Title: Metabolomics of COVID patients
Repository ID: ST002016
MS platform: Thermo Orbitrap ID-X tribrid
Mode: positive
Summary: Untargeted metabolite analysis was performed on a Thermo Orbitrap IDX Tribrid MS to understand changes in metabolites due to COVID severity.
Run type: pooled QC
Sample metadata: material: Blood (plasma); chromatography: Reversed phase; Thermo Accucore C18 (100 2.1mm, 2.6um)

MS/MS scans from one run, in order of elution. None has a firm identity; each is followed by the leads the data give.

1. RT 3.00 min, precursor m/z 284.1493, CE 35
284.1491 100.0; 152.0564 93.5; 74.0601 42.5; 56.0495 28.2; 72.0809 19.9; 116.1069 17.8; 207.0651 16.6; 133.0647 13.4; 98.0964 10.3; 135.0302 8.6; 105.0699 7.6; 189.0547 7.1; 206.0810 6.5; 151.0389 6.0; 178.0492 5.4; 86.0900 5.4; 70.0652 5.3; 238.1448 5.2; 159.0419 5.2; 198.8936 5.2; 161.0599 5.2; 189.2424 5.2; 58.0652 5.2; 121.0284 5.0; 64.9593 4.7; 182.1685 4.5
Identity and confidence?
Fragments with one fitting formula: 135.0302 C5H3N4O+, 116.1069 C6H14NO+, 105.0699 C8H9+, 98.0964 C6H12N+, 74.0601 C3H8NO+, 72.0809 C4H10N+, 70.0652 C4H8N+, 58.0652 C3H8N+, 56.0495 C3H6N+.

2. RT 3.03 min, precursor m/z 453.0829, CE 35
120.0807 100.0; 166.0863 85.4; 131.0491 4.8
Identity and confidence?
Ranked ion formulas (unconfirmed): C21H19ClN2NaO6+ (100% of fragment height). Fragments with one fitting formula: 120.0807 C8H10N+. Often a marker: 120.0807 (phenylalanine immonium); isomers are possible.

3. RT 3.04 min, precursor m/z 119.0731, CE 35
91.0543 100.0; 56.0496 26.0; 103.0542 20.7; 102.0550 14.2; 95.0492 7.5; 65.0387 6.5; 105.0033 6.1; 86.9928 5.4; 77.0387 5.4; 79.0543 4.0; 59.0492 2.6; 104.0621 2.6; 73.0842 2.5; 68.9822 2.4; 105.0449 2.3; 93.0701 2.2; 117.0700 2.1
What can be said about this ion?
Fragments with one fitting formula: 103.0542 C8H7+, 91.0543 C7H7+, 77.0387 C6H5+, 65.0387 C5H5+. Often a marker: 91.0543 (benzyl or tropylium); isomers are possible.

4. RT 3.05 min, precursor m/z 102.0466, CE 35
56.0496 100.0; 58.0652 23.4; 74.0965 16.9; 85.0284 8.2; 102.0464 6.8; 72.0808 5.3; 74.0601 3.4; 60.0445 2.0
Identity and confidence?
No annotation. The spectrum may be mixed.

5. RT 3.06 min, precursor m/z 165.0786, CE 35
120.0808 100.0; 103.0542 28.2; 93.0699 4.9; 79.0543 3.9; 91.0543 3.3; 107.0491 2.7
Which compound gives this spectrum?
Fragments with one fitting formula: 120.0808 C8H10N+, 103.0542 C8H7+. Often a marker: 120.0808 (phenylalanine immonium); isomers are possible.

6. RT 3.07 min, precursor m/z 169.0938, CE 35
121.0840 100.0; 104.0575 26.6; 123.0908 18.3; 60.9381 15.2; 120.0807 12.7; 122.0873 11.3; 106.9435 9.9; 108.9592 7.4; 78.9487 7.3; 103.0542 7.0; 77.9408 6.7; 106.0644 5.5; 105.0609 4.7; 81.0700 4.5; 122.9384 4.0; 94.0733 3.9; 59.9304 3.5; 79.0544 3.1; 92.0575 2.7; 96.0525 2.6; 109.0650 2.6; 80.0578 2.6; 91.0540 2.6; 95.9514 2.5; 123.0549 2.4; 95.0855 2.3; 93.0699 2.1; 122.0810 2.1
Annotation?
Unassigned.

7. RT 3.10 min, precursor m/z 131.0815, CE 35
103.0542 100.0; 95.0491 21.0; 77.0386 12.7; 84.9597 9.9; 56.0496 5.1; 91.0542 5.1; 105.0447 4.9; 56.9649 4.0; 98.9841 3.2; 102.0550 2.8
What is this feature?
The ion is C5H11N2O2+. A better scan would help confirm this. Much of the strong signal is not assigned to this ion. The spectrum may be mixed.

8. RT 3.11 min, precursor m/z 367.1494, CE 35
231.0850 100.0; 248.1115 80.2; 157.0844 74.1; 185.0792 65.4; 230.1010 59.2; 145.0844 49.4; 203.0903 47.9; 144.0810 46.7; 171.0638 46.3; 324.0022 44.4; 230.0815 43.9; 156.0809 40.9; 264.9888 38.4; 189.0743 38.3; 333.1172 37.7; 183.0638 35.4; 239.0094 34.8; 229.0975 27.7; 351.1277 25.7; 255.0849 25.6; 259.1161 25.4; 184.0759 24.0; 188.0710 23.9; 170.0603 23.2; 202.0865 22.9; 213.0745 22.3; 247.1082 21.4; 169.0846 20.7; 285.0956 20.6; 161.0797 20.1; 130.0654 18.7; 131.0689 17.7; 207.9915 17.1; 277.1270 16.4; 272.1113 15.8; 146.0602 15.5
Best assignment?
The ion is C17H23N2O7+. A better scan would help confirm this.

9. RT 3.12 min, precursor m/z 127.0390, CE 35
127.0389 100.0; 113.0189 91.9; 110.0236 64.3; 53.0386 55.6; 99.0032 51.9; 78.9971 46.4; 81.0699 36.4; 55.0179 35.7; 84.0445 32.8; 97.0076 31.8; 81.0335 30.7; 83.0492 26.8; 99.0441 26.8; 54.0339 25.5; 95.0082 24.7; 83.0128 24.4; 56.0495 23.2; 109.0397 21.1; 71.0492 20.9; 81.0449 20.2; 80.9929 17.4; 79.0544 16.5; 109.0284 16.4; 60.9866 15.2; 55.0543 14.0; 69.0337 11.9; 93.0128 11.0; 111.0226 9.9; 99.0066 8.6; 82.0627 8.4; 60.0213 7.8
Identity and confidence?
Tentative composition C6H7O3+.

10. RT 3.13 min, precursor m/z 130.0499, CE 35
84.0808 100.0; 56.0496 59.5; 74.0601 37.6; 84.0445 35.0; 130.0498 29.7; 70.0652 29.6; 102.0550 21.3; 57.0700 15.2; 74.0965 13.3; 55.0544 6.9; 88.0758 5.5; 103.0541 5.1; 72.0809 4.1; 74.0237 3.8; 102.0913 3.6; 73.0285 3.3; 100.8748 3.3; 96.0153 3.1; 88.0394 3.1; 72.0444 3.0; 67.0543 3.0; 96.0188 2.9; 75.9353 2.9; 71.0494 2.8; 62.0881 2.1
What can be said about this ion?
The ion is C5H8NO3+.
Fragment ions: m/z 55.0544 C4H7+ loss of CHNO3; m/z 56.0496 C3H6N+ loss of C2H2O3; m/z 74.0601 C3H8NO+ loss of C2O2; m/z 84.0445 C4H6NO+ loss of CH2O2; m/z 102.0550 C4H8NO2+ loss of CO; m/z 130.0498 C5H8NO3+ (precursor)

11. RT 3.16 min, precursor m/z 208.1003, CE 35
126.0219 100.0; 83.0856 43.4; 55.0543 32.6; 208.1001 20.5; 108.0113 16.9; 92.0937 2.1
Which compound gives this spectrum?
[M+H]+ of C8H17NO3S, probably CHES, O=S(=O)(O)CCNC1CCCCC1.
Fragment ions: m/z 55.0543 C4H7+; m/z 83.0856 C6H11+; m/z 108.0113 C2H6NO2S+; m/z 126.0219 C2H8NO3S+ loss of C6H10; m/z 208.1001 C8H18NO3S+ (precursor)
Chance of each structure for C8H17NO3S [M+H]+: CHES, O=S(=O)(O)CCNC1CCCCC1 (0.74); something else (0.26)

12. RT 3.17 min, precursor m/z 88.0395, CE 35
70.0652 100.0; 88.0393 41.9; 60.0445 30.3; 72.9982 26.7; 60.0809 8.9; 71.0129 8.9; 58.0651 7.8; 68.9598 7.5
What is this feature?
Tentative composition C3H6NO2+. May be an in-source fragment. The spectrum may be mixed.

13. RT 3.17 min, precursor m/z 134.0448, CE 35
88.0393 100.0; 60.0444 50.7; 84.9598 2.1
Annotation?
[M+H]+ of C4H7NO4, probably Iminodiacetic acid, O=C(O)CNCC(=O)O. Class: Carboxylic acids and derivatives.
Fragment ions: m/z 60.0444 C2H6NO+ loss of C2H2O3; m/z 88.0393 C3H6NO2+ loss of CH2O2
Chance of each structure for C4H7NO4 [M+H]+: Iminodiacetic acid, O=C(O)CNCC(=O)O (0.79); something else (0.21)

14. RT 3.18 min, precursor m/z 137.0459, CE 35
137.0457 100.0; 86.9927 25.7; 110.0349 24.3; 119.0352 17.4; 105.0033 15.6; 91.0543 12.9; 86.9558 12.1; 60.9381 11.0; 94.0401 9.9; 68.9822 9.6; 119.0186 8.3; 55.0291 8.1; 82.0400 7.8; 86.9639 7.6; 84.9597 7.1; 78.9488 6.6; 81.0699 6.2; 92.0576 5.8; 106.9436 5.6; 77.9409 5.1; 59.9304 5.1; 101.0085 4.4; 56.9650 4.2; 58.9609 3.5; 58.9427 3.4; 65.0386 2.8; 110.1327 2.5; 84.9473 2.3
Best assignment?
Ion C5H5N4O+, likely [M+H]+ of C5H4N4O; structure open. The spectrum may be mixed.

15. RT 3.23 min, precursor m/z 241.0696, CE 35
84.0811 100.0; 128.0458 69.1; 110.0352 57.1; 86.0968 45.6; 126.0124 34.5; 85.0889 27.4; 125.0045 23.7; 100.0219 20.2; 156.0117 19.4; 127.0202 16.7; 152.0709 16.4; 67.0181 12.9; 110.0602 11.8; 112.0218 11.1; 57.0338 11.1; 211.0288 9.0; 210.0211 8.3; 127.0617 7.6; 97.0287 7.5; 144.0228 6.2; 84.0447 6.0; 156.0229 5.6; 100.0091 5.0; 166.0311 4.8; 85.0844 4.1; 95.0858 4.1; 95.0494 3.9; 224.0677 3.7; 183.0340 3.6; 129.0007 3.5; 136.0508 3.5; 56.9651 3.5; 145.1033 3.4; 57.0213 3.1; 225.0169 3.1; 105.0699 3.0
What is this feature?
Ranked ion formulas (unconfirmed): C5H14N4O5P+ (62% of fragment height). Fragments with one fitting formula: 110.0602 C6H8NO+, 110.0352 C4H4N3O+, 97.0287 C5H5O2+, 84.0447 C4H6NO+, 67.0181 C4H3O+, 57.0338 C3H5O+. The spectrum may be mixed.

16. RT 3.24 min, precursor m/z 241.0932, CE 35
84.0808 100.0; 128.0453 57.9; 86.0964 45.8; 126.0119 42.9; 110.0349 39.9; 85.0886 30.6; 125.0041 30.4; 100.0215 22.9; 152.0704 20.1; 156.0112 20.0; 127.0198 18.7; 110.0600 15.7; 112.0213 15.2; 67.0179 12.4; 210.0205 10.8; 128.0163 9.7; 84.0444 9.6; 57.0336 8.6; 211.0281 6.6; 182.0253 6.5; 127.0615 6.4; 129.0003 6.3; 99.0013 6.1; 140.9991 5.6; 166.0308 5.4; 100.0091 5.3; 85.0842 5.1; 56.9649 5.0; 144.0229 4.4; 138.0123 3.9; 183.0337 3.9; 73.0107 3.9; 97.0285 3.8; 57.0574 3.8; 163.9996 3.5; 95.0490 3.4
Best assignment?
Fragments with one fitting formula: 152.0704 C8H10NO2+, 110.0600 C6H8NO+, 110.0349 C4H4N3O+, 86.0964 C5H12N+, 84.0808 C5H10N+, 84.0444 C4H6NO+, 67.0179 C4H3O+, 57.0336 C3H5O+. Often a marker: 86.0964 (leucine or isoleucine immonium), 84.0808 (lysine or pipecolate immonium); isomers are possible. The spectrum may be mixed.
